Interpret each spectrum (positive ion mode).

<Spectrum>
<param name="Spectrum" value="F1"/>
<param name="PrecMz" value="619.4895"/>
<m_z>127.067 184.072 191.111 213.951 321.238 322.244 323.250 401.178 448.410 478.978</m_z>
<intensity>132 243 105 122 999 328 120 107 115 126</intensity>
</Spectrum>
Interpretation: Tentative composition C36H68NaO6+. This scan alone may not settle the call. It comes off at 470 s.

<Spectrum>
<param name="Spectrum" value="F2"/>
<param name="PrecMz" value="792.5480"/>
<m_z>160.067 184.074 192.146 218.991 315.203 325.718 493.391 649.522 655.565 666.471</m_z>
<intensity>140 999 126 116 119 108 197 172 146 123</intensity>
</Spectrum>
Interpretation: Tentative composition C45H79NO8P+. It comes off at 478 s.
Annotated peaks: 649.522 C43H69O4+; 655.565 C43H75O4+

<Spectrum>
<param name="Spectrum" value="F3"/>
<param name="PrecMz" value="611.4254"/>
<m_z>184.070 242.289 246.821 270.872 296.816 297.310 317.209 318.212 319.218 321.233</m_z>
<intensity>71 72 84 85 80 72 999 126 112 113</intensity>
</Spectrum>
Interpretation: Tentative composition C36H60NaO6+. This scan alone may not settle the call. Estimated probability 0.84. It comes off at 429 s.

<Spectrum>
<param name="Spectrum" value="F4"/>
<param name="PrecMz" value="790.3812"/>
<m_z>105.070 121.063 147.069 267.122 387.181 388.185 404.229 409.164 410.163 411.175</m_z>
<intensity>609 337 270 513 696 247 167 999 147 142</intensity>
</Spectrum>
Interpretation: Tentative composition C44H56NO12+. Another ion of the same compound would help confirm this. Estimated probability 0.67. It comes off at 340 s.
Annotated peaks: 105.070 C8H9+; 121.063 C8H9O+; 267.122 C14H19O5+; 404.229 C19H34NO8+; 409.164 C24H25O6+; 410.163 C16H28NO11+

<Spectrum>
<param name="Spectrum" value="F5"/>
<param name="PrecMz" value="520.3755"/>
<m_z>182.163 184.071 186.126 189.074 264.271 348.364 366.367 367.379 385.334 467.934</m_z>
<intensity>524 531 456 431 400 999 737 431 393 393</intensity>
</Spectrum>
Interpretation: Tentative composition C27H55NO6P+. Another ion of the same compound would help confirm this. It comes off at 505 s.

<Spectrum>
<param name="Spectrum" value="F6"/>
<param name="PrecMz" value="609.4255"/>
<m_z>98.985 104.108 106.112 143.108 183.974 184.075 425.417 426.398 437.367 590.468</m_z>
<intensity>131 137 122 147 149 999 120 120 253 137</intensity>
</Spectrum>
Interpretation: Probably PC 22:1, C30H58NO8P, as [M+NH4]+. This scan alone may not settle the call. Estimated probability 0.70. It comes off at 486 s.
Annotated peaks: 98.985 H4O4P+

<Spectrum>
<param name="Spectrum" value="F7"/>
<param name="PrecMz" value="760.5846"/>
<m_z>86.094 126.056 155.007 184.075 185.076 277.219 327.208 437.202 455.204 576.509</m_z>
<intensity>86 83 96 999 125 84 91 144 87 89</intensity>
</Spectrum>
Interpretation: Probably PC 34:1, C42H82NO8P, as [M+H]+. Estimated probability 0.74. It comes off at 377 s.

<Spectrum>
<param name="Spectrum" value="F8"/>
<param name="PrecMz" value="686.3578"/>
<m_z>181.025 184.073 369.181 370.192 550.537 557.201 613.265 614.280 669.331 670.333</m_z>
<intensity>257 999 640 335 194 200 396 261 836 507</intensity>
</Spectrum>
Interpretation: Tentative composition C34H58NO9P2+. This scan alone may not settle the call. Estimated probability 0.78. It comes off at 517 s.
Annotated peaks: 181.025 C5H10O5P+; 557.201 C26H39O9P2+; 613.265 C30H47O9P2+ (C4H11N lost); 669.331 C34H55O9P2+ (NH3 lost)

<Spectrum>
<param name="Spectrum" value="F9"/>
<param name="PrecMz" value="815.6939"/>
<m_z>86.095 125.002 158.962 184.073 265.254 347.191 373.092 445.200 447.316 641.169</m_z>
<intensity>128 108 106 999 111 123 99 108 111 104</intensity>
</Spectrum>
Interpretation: Probably SM 42:1;O2, C47H95N2O6P, as [M+H]+. Estimated probability 0.74. It comes off at 422 s.
Annotated peaks: 86.095 C5H12N+; 265.254 C18H33O+

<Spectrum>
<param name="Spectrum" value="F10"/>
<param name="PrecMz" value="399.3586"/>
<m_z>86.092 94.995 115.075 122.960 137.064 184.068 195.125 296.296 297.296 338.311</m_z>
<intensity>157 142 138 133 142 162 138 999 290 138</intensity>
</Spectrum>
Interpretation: C23H47N2O3+; most likely C23H46N2O3 as [M+H]+. No structure assigned. Some main peaks are unassigned, so the spectrum may be mixed. It comes off at 405 s.

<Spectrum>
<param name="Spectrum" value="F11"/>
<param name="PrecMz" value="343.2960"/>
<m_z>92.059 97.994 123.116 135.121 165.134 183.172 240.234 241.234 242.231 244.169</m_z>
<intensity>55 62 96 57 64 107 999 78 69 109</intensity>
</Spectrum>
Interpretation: The ion is C19H39N2O3+. It comes off at 328 s.

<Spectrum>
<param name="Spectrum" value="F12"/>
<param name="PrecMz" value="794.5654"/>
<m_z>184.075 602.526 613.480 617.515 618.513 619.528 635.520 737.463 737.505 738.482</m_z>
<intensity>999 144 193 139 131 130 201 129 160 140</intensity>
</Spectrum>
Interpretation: Tentative composition C45H81NO8P+. Estimated probability 0.57. It comes off at 508 s.
Annotated peaks: 619.528 C39H71O5+; 737.505 C42H74O8P+ (C3H7N lost)

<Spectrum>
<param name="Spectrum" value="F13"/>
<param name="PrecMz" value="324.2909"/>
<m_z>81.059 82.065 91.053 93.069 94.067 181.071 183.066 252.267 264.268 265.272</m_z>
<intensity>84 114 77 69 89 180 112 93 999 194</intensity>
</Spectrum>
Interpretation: Tentative composition C20H38NO2+. Estimated probability 0.78. It comes off at 441 s.
Annotated peaks: 82.065 C5H8N+; 91.053 C7H7+; 93.069 C7H9+; 252.267 C17H34N+ (C3H4O2 lost); 264.268 C18H34N+ (C2H4O2 lost)

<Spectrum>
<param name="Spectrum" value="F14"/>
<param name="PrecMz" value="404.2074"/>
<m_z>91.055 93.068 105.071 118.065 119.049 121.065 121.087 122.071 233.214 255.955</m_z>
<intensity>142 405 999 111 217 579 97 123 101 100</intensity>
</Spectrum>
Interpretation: Tentative composition C23H26N5O2+. Estimated probability 0.57. It comes off at 334 s.
Possible structures for C23H27N5O3 [M+H-H2O]+ (probability): Prazobind, COc1cc2nc(N3CCN(C(=O)C4=CC5C=CC4CC5)CC3)nc(N)c2cc1OC, p=30%; other, p=70%
Annotated peaks: 105.071 C8H9+; 118.065 C8H8N+; 119.049 C8H7O+; 121.065 C8H9O+

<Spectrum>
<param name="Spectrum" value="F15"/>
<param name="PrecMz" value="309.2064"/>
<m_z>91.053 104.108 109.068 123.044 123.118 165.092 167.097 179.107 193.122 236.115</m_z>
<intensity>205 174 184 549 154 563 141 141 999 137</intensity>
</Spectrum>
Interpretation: Tentative composition C18H29O4+. It comes off at 407 s.

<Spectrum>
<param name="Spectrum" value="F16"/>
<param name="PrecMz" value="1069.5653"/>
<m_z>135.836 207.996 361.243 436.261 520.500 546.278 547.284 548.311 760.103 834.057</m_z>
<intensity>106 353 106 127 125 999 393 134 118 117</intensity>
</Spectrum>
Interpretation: Tentative composition C48H92N2NaO18P2+. Another ion of the same compound would help confirm this. Some main peaks are unassigned, so the spectrum may be mixed. It comes off at 400 s.

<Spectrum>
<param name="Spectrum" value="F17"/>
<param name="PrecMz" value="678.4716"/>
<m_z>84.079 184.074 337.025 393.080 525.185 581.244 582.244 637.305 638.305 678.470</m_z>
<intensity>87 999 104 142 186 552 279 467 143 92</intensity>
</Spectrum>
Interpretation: Tentative composition C35H69NO9P+. This scan alone may not settle the call. Some main peaks are unassigned, so the spectrum may be mixed. It comes off at 518 s.

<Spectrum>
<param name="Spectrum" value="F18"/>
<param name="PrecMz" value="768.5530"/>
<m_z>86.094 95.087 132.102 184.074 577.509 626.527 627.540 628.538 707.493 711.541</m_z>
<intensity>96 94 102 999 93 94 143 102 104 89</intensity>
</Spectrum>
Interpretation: Tentative composition C43H79NO8P+. Estimated probability 0.81. It comes off at 525 s.
Annotated peaks: 132.102 C6H14NO2+; 626.527 C37H73NO4P+; 628.538 C37H75NO4P+; 707.493 C41H72O7P+ (C2H7NO lost)

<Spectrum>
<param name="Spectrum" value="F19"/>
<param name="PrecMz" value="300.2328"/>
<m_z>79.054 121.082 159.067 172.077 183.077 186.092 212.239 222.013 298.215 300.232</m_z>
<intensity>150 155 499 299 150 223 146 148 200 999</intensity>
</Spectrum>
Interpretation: Tentative composition C20H30NO+. It comes off at 424 s.

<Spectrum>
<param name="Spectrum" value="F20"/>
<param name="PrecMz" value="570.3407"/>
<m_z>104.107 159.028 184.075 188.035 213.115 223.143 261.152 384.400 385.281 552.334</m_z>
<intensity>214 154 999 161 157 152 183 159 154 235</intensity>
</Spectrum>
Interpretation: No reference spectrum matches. Formula candidates: C26H53NO10P+ (63% of fragment height). By mass alone: 104.107 C5H14NO+. Often a marker: 104.107 (choline); isomers are possible. It comes off at 259 s.

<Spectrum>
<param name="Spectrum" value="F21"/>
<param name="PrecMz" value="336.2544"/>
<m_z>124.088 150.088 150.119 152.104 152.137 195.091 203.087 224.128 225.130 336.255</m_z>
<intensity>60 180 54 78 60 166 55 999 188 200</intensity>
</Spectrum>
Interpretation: C20H34NO3+; most likely C20H33NO3 as [M+H]+. No structure assigned. Estimated probability 0.76. It comes off at 503 s.
Annotated peaks: 224.128 C12H18NO3+; 336.255 C20H34NO3+ (precursor)

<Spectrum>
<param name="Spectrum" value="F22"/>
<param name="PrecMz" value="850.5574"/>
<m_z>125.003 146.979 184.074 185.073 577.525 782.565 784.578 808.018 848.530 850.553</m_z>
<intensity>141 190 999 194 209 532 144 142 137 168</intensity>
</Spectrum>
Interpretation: A weak lead: PS 41:6, C47H80NO10P, [M+H]+. Estimated probability 0.57. It comes off at 556 s.
Annotated peaks: 577.525 C34H74O4P+; 850.553 C47H81NO10P+ (precursor)

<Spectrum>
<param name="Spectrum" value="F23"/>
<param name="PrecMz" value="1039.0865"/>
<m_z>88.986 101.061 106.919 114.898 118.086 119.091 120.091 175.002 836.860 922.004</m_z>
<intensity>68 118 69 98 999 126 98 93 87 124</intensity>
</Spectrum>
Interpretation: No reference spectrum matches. No confident formula. By mass alone: 118.086 C5H12NO2+. It comes off at 22 s.

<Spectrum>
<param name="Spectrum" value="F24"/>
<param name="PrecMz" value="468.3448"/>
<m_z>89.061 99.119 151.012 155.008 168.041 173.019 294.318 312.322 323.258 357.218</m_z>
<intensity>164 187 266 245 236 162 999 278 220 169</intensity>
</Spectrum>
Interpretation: The ion is C23H51NO6P+. This scan alone may not settle the call. It comes off at 454 s.

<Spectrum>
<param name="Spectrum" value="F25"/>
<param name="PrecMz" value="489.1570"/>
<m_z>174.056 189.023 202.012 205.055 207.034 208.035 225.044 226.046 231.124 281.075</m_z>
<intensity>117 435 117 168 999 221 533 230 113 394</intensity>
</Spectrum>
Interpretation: Likely siloxane background ion. This scan alone may not settle the call. Estimated probability 0.93. It comes off at 258 s.

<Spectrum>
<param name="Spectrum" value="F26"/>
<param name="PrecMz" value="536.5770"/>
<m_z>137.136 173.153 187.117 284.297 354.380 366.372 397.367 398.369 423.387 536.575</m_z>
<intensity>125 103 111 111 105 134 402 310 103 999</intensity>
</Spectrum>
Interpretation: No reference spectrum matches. No confident formula. It comes off at 524 s.

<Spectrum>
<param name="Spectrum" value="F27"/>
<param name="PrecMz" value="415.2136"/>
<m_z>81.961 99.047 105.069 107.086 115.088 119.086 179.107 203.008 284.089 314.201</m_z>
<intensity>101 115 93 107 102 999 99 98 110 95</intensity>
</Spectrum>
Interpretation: Tentative composition C24H31O6+. Estimated probability 0.54. It comes off at 355 s.
Annotated peaks: 105.069 C8H9+; 107.086 C8H11+; 119.086 C9H11+; 179.107 C11H15O2+

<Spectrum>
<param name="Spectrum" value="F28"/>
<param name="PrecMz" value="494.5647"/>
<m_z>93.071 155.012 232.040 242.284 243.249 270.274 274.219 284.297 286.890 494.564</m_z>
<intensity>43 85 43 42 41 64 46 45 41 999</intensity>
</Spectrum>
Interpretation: Tentative composition C34H72N+. It comes off at 558 s.

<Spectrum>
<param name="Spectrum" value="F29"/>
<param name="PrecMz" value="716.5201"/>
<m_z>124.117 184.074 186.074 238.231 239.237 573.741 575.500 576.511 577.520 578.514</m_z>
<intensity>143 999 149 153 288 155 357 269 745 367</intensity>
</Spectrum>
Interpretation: Tentative composition C39H75NO8P+. Likely class: Glycerophospholipids. Estimated probability 0.74. It comes off at 460 s.
Annotated peaks: 186.074 C8H12NO4+; 239.237 C16H31O+; 575.500 C37H67O4+; 576.511 C33H71NO4P+; 577.520 C37H69O4+; 578.514 C36H68NO4+

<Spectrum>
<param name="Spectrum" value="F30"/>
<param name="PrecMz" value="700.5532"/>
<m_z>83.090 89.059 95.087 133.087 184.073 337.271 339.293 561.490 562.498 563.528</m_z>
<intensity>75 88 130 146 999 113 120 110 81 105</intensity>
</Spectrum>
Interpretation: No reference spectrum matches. No confident formula. By mass alone: 89.059 C4H9O2+. It comes off at 549 s.

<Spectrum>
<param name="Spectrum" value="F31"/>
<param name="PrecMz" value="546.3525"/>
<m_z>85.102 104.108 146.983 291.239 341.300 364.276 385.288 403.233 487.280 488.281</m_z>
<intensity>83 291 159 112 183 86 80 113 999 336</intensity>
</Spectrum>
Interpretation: Probably LPC 18:0, C26H54NO7P, as [M+Na]+. Estimated probability 0.80. It comes off at 444 s.
Annotated peaks: 85.102 C6H13+; 146.983 C4H4O4P+; 487.280 C23H45NaO7P+ (C3H9N lost)

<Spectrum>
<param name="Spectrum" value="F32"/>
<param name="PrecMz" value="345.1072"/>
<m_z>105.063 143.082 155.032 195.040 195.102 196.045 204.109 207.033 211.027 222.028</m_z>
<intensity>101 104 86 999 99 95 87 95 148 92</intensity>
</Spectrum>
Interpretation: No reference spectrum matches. No confident formula. It comes off at 266 s.

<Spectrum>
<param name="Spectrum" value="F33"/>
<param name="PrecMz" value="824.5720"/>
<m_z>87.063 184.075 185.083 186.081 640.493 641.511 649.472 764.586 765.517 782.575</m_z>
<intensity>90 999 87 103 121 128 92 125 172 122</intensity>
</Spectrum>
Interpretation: C46H83NO9P+; most likely C46H82NO9P as [M+H]+. No structure assigned. This scan alone may not settle the call. Estimated probability 0.77. It comes off at 539 s.

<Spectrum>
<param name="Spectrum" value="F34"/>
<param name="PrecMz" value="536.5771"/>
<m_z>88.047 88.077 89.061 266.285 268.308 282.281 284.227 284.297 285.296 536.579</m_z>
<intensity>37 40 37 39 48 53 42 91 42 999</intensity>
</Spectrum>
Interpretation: Tentative composition C36H74NO+. This scan alone may not settle the call. It comes off at 555 s.

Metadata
Species named by the depositors: Homo sapiens
Instrument: maXis
Preparation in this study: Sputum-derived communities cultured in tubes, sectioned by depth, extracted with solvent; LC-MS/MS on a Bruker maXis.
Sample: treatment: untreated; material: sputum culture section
Project: 3D WinCF Tubes
Keywords: cystic fibrosis
Accession: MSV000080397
